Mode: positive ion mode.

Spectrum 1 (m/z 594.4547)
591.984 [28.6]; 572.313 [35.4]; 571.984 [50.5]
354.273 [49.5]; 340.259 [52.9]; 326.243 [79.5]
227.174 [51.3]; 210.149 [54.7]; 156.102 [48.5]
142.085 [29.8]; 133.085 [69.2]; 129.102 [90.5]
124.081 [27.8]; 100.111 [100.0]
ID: Fragments with one fitting formula: 100.111 C6H14N+. Retention time: 6.6 min.

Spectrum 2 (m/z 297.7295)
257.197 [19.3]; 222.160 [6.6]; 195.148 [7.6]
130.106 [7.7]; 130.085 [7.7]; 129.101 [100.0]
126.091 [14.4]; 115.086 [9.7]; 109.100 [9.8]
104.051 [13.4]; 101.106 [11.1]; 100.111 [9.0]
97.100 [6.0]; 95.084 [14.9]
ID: Fragments with one fitting formula: 97.100 C7H13+. Retention time: 6.6 min.

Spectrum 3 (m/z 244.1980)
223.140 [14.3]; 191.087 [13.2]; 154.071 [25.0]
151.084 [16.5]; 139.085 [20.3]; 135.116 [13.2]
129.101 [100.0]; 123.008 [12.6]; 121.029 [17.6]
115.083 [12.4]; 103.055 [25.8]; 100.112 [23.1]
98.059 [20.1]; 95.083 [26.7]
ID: Unassigned. Retention time: 6.7 min.

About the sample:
Species: Photorhabdus or Xenorhabdus
MS platform: impact
Preparation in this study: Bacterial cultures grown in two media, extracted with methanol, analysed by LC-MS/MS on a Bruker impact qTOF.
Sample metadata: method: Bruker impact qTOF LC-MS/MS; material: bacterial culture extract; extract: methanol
Title: PhotoXeno Thai screen
